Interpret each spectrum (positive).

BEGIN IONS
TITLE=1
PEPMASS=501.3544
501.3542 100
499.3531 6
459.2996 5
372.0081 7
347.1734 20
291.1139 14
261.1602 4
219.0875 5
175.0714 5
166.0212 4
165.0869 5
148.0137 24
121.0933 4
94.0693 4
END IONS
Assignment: The ion is C29H50NaO5+. This ion alone may not settle the call. Retention 11.8 min.

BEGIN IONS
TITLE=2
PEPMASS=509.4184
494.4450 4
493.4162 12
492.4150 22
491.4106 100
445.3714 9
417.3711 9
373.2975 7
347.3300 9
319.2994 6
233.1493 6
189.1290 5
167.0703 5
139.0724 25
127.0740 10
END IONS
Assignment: C31H57O5+; most likely C31H56O5 as [M+H]+. No structure assigned. Retention 11.8 min.

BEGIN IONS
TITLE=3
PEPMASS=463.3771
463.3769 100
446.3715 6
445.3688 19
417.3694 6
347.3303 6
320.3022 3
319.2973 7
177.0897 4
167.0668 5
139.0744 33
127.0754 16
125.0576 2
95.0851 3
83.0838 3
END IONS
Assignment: C29H51O4+; most likely C29H50O4 as [M+H]+. No structure assigned. Retention 11.9 min.
Structure candidates for C29H50O4 [M+H]+, most likely first: Alpha-Tocospiro A, CC(=O)C1(O)C(C)=C(C)C(=O)C12CCC(C)(CCCC(C)CCCC(C)CCCC(C)C)O2 0.15; CC(=O)C12OC(C)(CCCC(C)CCCC(C)CCCC(C)C)CCC1(O)C(=O)C(C)=C2C 0.09; CC1=C(CCC(C)(O)CCCC(C)CCCC(C)CCCC(C)C)C(=O)C2(C)OC2(C)C1=O 0.05; CC1=C(C)C(=O)C2(C)OC(C)(CCCC(C)CCCC(C)CCCC(C)C)CCC2(O)C1=O 0.04; CC1=C(C)C(=O)C2(CCC(C)(O)CCCC(C)CCCC(C)CCCC(C)C)OC2(C)C1=O 0.04; other 0.63
Annotated peaks: 463.3769 C29H51O4+ precursor; 417.3694 C28H49O2+ (loss of CH2O2); 347.3303 C24H43O+ (loss of C5H8O3); 319.2973 C22H39O+ (loss of C7H12O3); 177.0897 C11H13O2+; 139.0744 C8H11O2+; 127.0754 C7H11O2+; 95.0851 C7H11+

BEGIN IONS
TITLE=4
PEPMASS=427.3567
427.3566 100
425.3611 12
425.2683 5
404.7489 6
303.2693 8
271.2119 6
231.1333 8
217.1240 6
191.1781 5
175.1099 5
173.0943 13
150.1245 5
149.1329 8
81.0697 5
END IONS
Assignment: Ion formula probably C29H47O2+. Retention 11.9 min.

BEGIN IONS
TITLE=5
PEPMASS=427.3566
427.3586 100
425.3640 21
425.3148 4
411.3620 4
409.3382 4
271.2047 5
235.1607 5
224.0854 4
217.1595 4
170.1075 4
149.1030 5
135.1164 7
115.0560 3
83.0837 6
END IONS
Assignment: Fragments with one fitting formula: 135.1164 C10H15+. Retention 11.9 min.

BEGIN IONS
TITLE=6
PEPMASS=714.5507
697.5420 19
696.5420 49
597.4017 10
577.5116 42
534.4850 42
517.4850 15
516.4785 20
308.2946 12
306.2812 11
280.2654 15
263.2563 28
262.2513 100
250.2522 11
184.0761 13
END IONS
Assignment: C40H76NO9+; most likely C40H75NO9 as [M+H]+. No structure assigned. Likely class: Sphingolipids. Retention 11.9 min.
Annotated peaks: 696.5420 C40H74NO8+ (loss of H2O); 534.4850 C34H64NO3+ (loss of C6H12O6); 517.4850 C34H63NO2+•; 308.2946 C20H38NO+; 262.2513 C18H32N+; 250.2522 C17H32N+

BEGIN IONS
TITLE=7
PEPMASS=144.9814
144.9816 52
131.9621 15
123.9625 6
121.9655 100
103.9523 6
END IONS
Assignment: Reads as inorganic or metal-containing ion. Retention 11.9 min.

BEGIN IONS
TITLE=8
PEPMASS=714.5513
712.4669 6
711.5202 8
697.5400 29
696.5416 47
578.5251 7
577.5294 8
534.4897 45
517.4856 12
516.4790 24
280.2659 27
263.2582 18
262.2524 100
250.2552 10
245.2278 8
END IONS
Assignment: C40H76NO9+; most likely C40H75NO9 as [M+H]+. No structure assigned. Likely class: Sphingolipids. A better scan would help confirm this. Retention 11.9 min.
Annotated peaks: 696.5416 C40H74NO8+ (loss of H2O); 517.4856 C34H63NO2+•; 262.2524 C18H32N+

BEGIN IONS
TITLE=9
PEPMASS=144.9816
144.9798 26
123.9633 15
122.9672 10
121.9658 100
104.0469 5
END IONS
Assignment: Reads as inorganic or metal-containing ion. Retention 11.9 min.

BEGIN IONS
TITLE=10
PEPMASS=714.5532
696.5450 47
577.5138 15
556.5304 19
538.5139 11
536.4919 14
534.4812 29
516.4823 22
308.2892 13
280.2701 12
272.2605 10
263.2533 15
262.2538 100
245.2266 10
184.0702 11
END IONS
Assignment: Ion formula probably C40H76NO9+. A better scan would help confirm this. Retention 12.0 min.

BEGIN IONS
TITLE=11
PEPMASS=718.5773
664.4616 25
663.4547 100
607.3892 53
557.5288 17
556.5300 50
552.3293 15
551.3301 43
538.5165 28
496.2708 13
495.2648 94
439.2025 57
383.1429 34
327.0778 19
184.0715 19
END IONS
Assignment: Ion formula probably C40H80NO9+. Much of the strong signal is not assigned to this ion. Retention 12.0 min.

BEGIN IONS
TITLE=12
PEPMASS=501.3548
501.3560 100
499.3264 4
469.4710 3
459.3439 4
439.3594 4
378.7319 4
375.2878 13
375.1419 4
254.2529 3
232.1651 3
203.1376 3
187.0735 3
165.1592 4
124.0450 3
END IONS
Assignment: Ion formula probably C29H50NaO5+. This ion alone may not settle the call. Retention 12.0 min.

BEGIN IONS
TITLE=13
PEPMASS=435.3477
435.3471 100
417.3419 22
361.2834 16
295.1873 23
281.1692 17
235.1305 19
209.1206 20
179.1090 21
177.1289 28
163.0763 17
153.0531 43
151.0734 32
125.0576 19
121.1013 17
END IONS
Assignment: Ion formula probably C27H47O4+. A better scan would help confirm this. Retention 12.0 min.

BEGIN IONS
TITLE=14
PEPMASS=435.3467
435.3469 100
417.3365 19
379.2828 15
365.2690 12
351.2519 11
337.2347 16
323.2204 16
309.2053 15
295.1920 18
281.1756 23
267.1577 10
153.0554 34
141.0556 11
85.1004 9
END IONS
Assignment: Ion formula probably C27H47O4+. Retention 12.1 min.
Annotated peaks: 435.3469 C27H47O4+ precursor; 417.3365 C27H45O3+ (loss of H2O); 379.2828 C23H39O4+ (loss of C4H8); 365.2690 C22H37O4+ (loss of C5H10); 351.2519 C21H35O4+ (loss of C6H12); 337.2347 C20H33O4+ (loss of C7H14); 323.2204 C19H31O4+ (loss of C8H16); 309.2053 C18H29O4+ (loss of C9H18); 267.1577 C15H23O4+ (loss of C12H24); 85.1004 C6H13+

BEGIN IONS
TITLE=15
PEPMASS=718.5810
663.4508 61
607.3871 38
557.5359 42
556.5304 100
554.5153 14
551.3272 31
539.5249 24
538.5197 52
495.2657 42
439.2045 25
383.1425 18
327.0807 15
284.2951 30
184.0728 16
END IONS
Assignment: Probably HexCer 34:0;O3, C40H79NO9, as [M+H]+. Retention 12.1 min.
Annotated peaks: 556.5304 C34H70NO4+ (loss of C6H10O5); 554.5153 C34H68NO4+ (loss of C6H12O5); 538.5197 C34H68NO3+ (loss of C6H12O6); 284.2951 C18H38NO+; 184.0728 C9H12O4+•

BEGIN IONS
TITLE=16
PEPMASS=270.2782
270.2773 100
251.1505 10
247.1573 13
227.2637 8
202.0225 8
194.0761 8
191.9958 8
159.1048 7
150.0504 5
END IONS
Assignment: Ion formula probably C17H36NO+. A better scan would help confirm this. Retention 12.1 min.

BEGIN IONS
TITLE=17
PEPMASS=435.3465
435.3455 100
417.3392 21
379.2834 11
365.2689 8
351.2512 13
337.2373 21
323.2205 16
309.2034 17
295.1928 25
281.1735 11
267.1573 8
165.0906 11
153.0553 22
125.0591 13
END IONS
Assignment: Ion formula probably C27H47O4+. A better scan would help confirm this. Retention 12.1 min.

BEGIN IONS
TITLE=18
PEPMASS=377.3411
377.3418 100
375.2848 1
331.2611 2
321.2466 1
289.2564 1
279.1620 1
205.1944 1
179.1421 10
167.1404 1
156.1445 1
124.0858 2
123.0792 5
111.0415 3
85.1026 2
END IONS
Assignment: Ion formula probably C25H45O2+. Retention 12.1 min.

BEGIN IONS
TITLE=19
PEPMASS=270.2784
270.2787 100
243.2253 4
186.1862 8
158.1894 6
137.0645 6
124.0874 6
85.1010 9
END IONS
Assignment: Ion formula probably C17H36NO+. Retention 12.1 min.

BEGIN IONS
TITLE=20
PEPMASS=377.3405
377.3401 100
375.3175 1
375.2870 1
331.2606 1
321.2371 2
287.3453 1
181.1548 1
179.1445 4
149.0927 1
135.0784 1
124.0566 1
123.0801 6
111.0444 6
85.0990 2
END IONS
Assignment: Ion formula probably C25H45O2+. Retention 12.2 min.

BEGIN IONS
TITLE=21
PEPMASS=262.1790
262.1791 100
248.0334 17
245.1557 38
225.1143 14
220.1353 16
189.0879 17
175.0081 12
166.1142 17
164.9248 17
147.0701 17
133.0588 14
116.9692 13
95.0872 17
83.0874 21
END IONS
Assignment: Ion formula probably C16H24NO2+. A better scan would help confirm this. Retention 12.2 min.

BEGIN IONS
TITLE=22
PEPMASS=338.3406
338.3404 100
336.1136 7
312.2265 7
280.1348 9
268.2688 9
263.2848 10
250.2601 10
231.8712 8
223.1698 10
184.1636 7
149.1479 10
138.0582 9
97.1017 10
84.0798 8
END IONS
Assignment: Ion formula probably C22H44NO+. A better scan would help confirm this. Retention 12.2 min.

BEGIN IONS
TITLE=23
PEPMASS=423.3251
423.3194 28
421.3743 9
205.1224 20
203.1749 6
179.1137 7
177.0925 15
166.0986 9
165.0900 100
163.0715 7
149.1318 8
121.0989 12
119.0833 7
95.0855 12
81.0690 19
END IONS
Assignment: Ion formula probably C29H43O2+. Likely class: Prenol lipids. Retention 12.2 min.
Structure candidates, most likely first: CC(C)=CCCC(C)=CC=CC(C)=CCCC1(C)CCc2c(C)c(O)c(C)c(C)c2O1 as [M+H]+ 0.19; Vatiquinone, CC(C)=CCCC(C)=CCCC(C)=CCCC(C)(O)CCC1=C(C)C(=O)C(C)=C(C)C1=O as [M+H-H2O]+ 0.04; other 0.77
Annotated peaks: 205.1224 C13H17O2+; 165.0900 C10H13O2+; 149.1318 C11H17+; 95.0855 C7H11+; 81.0690 C6H9+

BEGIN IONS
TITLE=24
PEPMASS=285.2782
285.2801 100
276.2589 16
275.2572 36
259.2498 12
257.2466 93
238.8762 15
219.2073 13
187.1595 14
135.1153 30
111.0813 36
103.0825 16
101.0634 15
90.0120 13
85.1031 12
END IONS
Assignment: Losses from the precursor: C2H4 to 257.2466. Retention 12.2 min.

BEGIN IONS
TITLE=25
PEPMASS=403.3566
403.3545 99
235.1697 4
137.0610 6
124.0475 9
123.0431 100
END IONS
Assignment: C27H47O2+; most likely C27H46O2 as [M+H]+. No structure assigned. A better scan would help confirm this. Retention 12.2 min.
Annotated peaks: 403.3545 C27H47O2+ precursor; 123.0431 C7H7O2+

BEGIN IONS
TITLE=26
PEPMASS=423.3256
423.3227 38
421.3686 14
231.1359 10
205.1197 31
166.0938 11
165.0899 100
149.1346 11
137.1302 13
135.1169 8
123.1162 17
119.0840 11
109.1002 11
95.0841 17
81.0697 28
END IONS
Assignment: Ion formula probably C29H43O2+. A better scan would help confirm this. Retention 12.2 min.
Structure candidates for C29H42O2 [M+H]+, most likely first: CC(C)=CCCC(C)=CC=CC(C)=CCCC1(C)CCc2c(C)c(O)c(C)c(C)c2O1 0.12; other 0.88
Annotated peaks: 423.3227 C29H43O2+ precursor; 165.0899 C10H13O2+; 135.1169 C10H15+; 123.1162 C9H15+; 109.1002 C8H13+; 81.0697 C6H9+

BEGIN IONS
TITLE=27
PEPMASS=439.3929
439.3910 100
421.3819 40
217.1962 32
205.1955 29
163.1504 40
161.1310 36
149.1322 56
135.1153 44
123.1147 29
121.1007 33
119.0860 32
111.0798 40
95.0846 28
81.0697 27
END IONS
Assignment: The ion is C31H51O+. A better scan would help confirm this. Retention 12.2 min.

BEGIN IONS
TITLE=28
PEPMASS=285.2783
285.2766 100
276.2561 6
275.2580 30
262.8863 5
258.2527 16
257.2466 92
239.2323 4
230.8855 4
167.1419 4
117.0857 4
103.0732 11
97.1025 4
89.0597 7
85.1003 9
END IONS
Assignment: [M+H]+ of C18H36O2; a weak lead is ethyl hexadecanoate, CCCCCCCCCCCCCCCC(=O)OCC or something close to it. Likely class: Fatty Acyls. A better scan would help confirm this. Retention 12.2 min.
Structure candidates for C18H36O2 [M+H]+, most likely first: ethyl hexadecanoate, CCCCCCCCCCCCCCCC(=O)OCC 0.54; stearic acid, CCCCCCCCCCCCCCCCCC(=O)O 0.08; other 0.38
Annotated peaks: 285.2766 C18H37O2+ precursor; 257.2466 C16H33O2+ (loss of C2H4); 85.1003 C6H13+

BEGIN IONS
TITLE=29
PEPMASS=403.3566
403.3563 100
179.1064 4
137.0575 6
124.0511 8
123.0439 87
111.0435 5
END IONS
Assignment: C27H47O2+; most likely C27H46O2 as [M+H]+. No structure assigned. A better scan would help confirm this. Retention 12.2 min.
Annotated peaks: 403.3563 C27H47O2+ precursor; 179.1064 C11H15O2+; 123.0439 C7H7O2+; 111.0435 C6H7O2+

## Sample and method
Source: Mus musculus
Instrument: maXis
Run details: health: autism spectrum disorder model
Title: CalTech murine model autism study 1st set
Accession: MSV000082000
